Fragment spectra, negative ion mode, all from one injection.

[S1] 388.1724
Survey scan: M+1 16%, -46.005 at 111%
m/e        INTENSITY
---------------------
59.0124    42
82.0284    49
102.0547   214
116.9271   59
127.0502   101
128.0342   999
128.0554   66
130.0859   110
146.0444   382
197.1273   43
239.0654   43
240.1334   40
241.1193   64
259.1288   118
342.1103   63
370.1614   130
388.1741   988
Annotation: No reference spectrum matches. Formula candidates: C16H26N3O8- (score 0.72, explains 85%). Under C16H26N3O8-: fragment formulas: 370.1614 C16H24N3O7-, 259.1288 C11H19N2O5-, 240.1334 C11H18N3O3-, 239.0654 C10H11N2O5-, 197.1273 C10H17N2O2-, 146.0444 C5H8NO4-, 130.0859 C6H12NO2-, 128.0342 C5H6NO3-, 127.0502 C5H7N2O2-, 102.0547 C4H8NO2-, 82.0284 C4H4NO-, 59.0124 C2H3O2-. Mass differences fit H2O to 370.1614, C5H7NO3 to 259.1288. tR 2.2 min. CE 40.

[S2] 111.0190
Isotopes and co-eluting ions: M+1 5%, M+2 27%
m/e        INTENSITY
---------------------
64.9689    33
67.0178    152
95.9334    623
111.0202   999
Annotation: Reads as inorganic or metal-containing ion. Confidence 0.80. tR 2.2 min. CE 40.

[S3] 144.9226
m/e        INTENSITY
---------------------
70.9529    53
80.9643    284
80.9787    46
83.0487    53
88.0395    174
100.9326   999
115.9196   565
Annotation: Reads as inorganic or metal-containing ion. Confidence 0.80. tR 2.2 min. CE 40.

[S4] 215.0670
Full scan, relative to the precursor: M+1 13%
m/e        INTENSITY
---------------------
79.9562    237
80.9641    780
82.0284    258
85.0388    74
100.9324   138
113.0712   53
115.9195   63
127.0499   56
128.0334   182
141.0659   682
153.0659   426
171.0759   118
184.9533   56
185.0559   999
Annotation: Tentatively O=C1CCC(C(=O)NC(CO)C(=O)O)N1 or a related isomer (C8H12N2O5, [M-H]-). Likely class: Carboxylic acids and derivatives. Confidence 0.69. tR 2.2 min. CE 40.
Candidates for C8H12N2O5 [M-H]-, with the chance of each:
- 69% O=C1CCC(C(=O)NC(CO)C(=O)O)N1
- 31% not listed
Peak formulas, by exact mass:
- 82.0284: C4H4NO- (loss of C4H7NO4)
- 85.0388: C3H5N2O- (loss of C5H6O4)
- 113.0712: C5H9N2O- (loss of C3H2O4)
- 127.0499: C5H7N2O2- (loss of C3H4O3)
- 128.0334: C5H6NO3- (loss of C3H5NO2)
- 141.0659: C6H9N2O2- (loss of C2H2O3)
- 153.0659: C7H9N2O2- (loss of CH2O3)
- 171.0759: C7H11N2O3- (loss of CO2)
- 185.0559: C7H9N2O4- (loss of CH2O)

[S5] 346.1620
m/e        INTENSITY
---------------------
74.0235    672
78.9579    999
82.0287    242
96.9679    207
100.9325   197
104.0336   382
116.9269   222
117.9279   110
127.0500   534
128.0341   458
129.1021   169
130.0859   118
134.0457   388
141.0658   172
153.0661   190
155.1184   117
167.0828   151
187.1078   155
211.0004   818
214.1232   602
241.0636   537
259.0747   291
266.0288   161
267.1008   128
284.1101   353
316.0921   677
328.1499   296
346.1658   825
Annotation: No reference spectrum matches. No formula scored well. By mass alone: 155.1184 C8H15N2O-, 128.0341 C5H6NO3-, 104.0336 C3H6NO3-, 74.0235 C2H4NO2-. Possible markers: 74.0235 (glycinate). The spectrum may be mixed. tR 2.2 min. CE 40.

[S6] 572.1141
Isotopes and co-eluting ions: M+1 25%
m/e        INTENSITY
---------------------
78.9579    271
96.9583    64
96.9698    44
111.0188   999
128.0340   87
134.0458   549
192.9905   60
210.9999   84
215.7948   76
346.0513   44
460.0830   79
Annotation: Tentatively Uridylyladenosine, Nc1ncnc2c1ncn2C1OC(COP(=O)(O)OC2C(CO)OC(n3ccc(=O)[nH]c3=O)C2O)C(O)C1O or a related isomer (C19H24N7O12P, [M-H]-). Confidence 0.52. tR 2.2 min. CE 40.
Candidates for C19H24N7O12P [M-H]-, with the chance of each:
- 18% Nc1ncnc2c1ncn2C1OC(CO)C(OP(=O)(O)OCC2OC(n3ccc(=O)[nH]c3=O)C(O)C2O)C1O
- 16% Uridylyladenosine, Nc1ncnc2c1ncn2C1OC(COP(=O)(O)OC2C(CO)OC(n3ccc(=O)[nH]c3=O)C2O)C(O)C1O
- 8% Nc1ncnc2c1ncn2C1OC(COP(=O)(O)OC2C(O)C(CO)OC2n2ccc(O)nc2=O)C(O)C1O
- 58% not listed
Peak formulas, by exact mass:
- 78.9579: O3P-
- 96.9698: H2O4P-
- 111.0188: C4H3N2O2-
- 128.0340: C5H6NO3-

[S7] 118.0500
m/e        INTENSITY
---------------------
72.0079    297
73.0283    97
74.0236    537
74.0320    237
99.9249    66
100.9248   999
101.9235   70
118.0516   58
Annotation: Composition C4H8NO3-; not identified further. The spectrum may be mixed. tR 2.2 min. CE 40.

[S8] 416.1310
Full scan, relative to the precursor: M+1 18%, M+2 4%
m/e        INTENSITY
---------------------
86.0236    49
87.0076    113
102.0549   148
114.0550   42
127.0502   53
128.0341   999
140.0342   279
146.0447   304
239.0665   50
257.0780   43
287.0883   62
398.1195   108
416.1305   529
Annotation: Likely formula C16H23N3O10 ([M-H]-, ion C16H22N3O10-). Confidence 0.85. tR 2.2 min. CE 40.
Peak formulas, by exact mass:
- 86.0236: C3H4NO2-
- 87.0076: C3H3O3-
- 102.0549: C4H8NO2-
- 114.0550: C5H8NO2-
- 127.0502: C5H7N2O2-
- 128.0341: C5H6NO3-
- 140.0342: C6H6NO3-
- 146.0447: C5H8NO4-
- 239.0665: C10H11N2O5- (loss of C6H11NO5)
- 398.1195: C16H20N3O9- (loss of H2O)
- 416.1305: precursor

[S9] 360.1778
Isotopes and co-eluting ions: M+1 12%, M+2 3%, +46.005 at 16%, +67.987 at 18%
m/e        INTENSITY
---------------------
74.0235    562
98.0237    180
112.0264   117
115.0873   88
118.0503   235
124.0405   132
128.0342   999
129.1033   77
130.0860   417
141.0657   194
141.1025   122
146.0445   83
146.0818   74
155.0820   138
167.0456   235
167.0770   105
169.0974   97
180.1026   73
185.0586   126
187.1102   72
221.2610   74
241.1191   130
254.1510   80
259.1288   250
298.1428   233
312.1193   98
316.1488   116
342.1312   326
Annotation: Composition C15H26N3O7-; not identified further. Likely class: Polypeptides. This scan alone may not settle the call. Confidence 0.98. tR 2.2 min. CE 40.
Peak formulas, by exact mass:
- 74.0235: C2H4NO2-
- 98.0237: C4H4NO2-
- 115.0873: C5H11N2O-
- 118.0503: C4H8NO3-
- 124.0405: C6H6NO2-
- 128.0342: C5H6NO3-
- 129.1033: C6H13N2O-
- 130.0860: C6H12NO2-
- 141.0657: C6H9N2O2-
- 141.1025: C7H13N2O-
- 146.0445: C5H8NO4-
- 146.0818: C6H12NO3-
- 155.0820: C7H11N2O2-
- 167.0456: C7H7N2O3- (loss of C8H19NO4)
- 169.0974: C8H13N2O2- (loss of C7H13NO5)
- 180.1026: C10H14NO2- (loss of C5H12N2O5)
- 185.0586: C12H9O2- (loss of C3H17N3O5)
- 187.1102: C13H15O- (loss of C2H11N3O6)
- 241.1191: C11H17N2O4- (loss of C4H9NO3)
- 259.1288: C11H19N2O5- (loss of C4H7NO2)
- 312.1193: C13H18N3O6- (loss of C2H8O)
- 316.1488: C13H22N3O6- (loss of C2H4O)

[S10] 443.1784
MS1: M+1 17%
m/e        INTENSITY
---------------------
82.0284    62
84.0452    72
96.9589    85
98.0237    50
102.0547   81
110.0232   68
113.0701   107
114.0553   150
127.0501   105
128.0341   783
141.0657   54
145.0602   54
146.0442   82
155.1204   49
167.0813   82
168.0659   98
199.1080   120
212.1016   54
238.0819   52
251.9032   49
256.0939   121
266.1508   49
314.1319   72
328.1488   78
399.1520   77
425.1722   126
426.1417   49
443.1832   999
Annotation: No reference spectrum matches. Formula candidates: C18H27N4O9- (score 0.21, explains 90%). By mass alone: 128.0341 C5H6NO3-, 114.0553 C5H8NO2-, 102.0547 C4H8NO2-, 98.0237 C4H4NO2-, 84.0452 C4H6NO-. tR 2.2 min. CE 40.

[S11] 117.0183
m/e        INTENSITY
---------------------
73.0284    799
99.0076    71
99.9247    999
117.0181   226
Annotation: [M-H]- of C4H6O4; best candidate, uncertain: Succinic acid, O=C(O)CCC(=O)O. The spectrum may be mixed. tR 2.2 min. CE 40.

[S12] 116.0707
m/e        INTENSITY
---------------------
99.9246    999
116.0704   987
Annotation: Likely formula C5H11NO2 ([M-H]-, ion C5H10NO2-). The spectrum may be mixed. tR 2.2 min. CE 40.

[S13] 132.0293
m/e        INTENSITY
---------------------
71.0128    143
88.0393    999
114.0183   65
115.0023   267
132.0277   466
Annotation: [M-H]- of C4H7NO4; best candidate, uncertain: Aspartic acid, NC(CC(=O)O)C(=O)O. Likely class: Carboxylic acids and derivatives. Confidence 0.55. tR 2.2 min. CE 40.
Candidates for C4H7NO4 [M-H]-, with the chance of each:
- 55% Aspartic acid, NC(CC(=O)O)C(=O)O
- 45% not listed
Peak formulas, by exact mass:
- 71.0128: C3H3O2- (loss of CH3NO2)
- 88.0393: C3H6NO2- (loss of CO2)
- 114.0183: C4H4NO3- (loss of H2O)
- 115.0023: C4H3O4- (loss of NH3)
- 132.0277: precursor

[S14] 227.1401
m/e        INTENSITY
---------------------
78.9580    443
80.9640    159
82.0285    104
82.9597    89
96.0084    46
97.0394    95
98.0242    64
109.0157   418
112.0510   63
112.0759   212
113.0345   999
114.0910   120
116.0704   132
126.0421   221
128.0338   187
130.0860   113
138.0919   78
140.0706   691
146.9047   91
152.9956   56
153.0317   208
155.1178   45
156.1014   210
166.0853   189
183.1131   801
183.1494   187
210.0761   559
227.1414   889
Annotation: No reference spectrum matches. Formula candidates: C11H19N2O3- (score 0.83, explains 75%). Under C11H19N2O3-: main product ions: 183.1494 C10H19N2O-, 183.1131 C9H15N2O2-, 166.0853 C9H12NO2-, 156.1014 C8H14NO2-, 155.1178 C8H15N2O-, 140.0706 C7H10NO2-, 138.0919 C8H12NO-, 130.0860 C6H12NO2-, 128.0338 C5H6NO3-, 116.0704 C5H10NO2-, 114.0910 C6H12NO-, 113.0345 C4H5N2O2-, 112.0759 C6H10NO-, 98.0242 C4H4NO2-, 97.0394 C4H5N2O-, 96.0084 C4H2NO2-, 82.0285 C4H4NO-. The spectrum may be mixed. tR 2.2 min. CE 40.

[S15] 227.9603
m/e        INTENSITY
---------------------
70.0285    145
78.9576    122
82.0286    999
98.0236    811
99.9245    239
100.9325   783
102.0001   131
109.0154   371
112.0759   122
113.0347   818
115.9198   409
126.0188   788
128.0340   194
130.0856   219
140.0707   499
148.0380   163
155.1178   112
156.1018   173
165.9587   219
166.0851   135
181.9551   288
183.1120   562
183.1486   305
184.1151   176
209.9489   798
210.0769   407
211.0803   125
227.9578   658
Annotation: Reads as inorganic or metal-containing ion. This scan alone may not settle the call. Confidence 0.78. tR 2.2 min. CE 40.

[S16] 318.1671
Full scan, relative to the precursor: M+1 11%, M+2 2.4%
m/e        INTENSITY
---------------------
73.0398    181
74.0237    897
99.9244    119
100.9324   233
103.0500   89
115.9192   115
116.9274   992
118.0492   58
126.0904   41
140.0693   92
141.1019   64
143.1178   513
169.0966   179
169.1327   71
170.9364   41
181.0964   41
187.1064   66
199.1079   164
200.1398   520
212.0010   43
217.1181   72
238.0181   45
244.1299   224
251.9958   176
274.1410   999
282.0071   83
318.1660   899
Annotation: Composition C13H24N3O6-; not identified further. This scan alone may not settle the call. Confidence 0.98. tR 2.2 min. CE 40.
Peak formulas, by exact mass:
- 73.0398: C2H5N2O-
- 74.0237: C2H4NO2-
- 103.0500: C3H7N2O2-
- 118.0492: C4H8NO3-
- 126.0904: C7H12NO- (loss of C6H12N2O5)
- 140.0693: C7H10NO2- (loss of C6H14N2O4)
- 141.1019: C7H13N2O- (loss of C6H11NO5)
- 143.1178: C7H15N2O- (loss of C6H9NO5)
- 169.0966: C8H13N2O2- (loss of C5H11NO4)
- 169.1327: C9H17N2O- (loss of C4H7NO5)
- 181.0964: C9H13N2O2- (loss of C4H11NO4)
- 187.1064: C8H15N2O3- (loss of C5H9NO3)
- 199.1079: C9H15N2O3- (loss of C4H9NO3)
- 200.1398: C9H18N3O2- (loss of C4H6O4)
- 217.1181: C9H17N2O4- (loss of C4H7NO2)
- 318.1660: precursor

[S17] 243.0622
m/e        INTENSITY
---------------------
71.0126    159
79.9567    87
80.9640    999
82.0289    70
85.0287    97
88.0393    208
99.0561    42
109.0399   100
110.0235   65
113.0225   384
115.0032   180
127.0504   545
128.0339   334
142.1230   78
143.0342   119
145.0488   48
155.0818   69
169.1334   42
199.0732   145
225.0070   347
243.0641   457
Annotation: Composition C9H11N2O6-; not identified further. Confidence 0.94. The spectrum may be mixed. tR 2.2 min. CE 40.
Peak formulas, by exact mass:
- 71.0126: C3H3O2- (loss of C6H8N2O4)
- 82.0289: C4H4NO- (loss of C5H7NO5)
- 85.0287: C4H5O2- (loss of C5H6N2O4)
- 88.0393: C3H6NO2- (loss of C6H5NO4)
- 99.0561: C4H7N2O- (loss of C5H4O5)
- 109.0399: C5H5N2O- (loss of C4H6O5)
- 110.0235: C5H4NO2- (loss of C4H7NO4)
- 113.0225: C5H5O3- (loss of C4H6N2O3)
- 115.0032: C4H3O4- (loss of C5H8N2O2)
- 127.0504: C5H7N2O2- (loss of C4H4O4)
- 128.0339: C5H6NO3- (loss of C4H5NO3)
- 143.0342: C6H7O4- (loss of C3H4N2O2)
- 145.0488: C6H9O4- (loss of C3H2N2O2)
- 155.0818: C7H11N2O2- (loss of C2O4)

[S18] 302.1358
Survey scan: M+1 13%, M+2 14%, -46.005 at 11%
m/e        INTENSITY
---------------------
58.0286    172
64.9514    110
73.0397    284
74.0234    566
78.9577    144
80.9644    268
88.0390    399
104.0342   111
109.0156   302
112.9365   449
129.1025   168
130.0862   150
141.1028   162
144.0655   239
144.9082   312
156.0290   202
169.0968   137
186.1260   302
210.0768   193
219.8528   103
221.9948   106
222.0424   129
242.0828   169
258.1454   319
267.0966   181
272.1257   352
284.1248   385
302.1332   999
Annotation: Tentative composition C12H20N3O6-. Confidence 0.78. tR 2.2 min. CE 40.
Peak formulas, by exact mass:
- 58.0286: C2H4NO-
- 73.0397: C2H5N2O-
- 74.0234: C2H4NO2-
- 88.0390: C3H6NO2-
- 104.0342: C3H6NO3- (loss of C9H14N2O3)
- 129.1025: C6H13N2O- (loss of C6H7NO5)
- 130.0862: C6H12NO2- (loss of C6H8N2O4)
- 141.1028: C7H13N2O- (loss of C5H7NO5)
- 144.0655: C6H10NO3- (loss of C6H10N2O3)
- 156.0290: C6H6NO4- (loss of C6H14N2O2)
- 169.0968: C8H13N2O2- (loss of C4H7NO4)
- 210.0768: C10H12NO4- (loss of C2H8N2O2)
- 258.1454: C11H20N3O4- (loss of CO2)
- 267.0966: C12H15N2O5- (loss of H2O + NH3)
- 284.1248: C12H18N3O5- (loss of H2O)
- 302.1332: precursor

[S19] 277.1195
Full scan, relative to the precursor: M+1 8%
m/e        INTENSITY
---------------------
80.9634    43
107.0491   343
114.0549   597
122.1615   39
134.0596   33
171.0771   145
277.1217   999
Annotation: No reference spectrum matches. Formula candidates: C14H17N2O4- (score 0.70, explains 83%). The first would be C14H18N2O4 as [M-H]-. Under C14H17N2O4-: assigned ions: 171.0771 C7H11N2O3-, 134.0596 C8H8NO-, 114.0549 C5H8NO2-, 107.0491 C7H7O-. tR 2.2 min. CE 40.
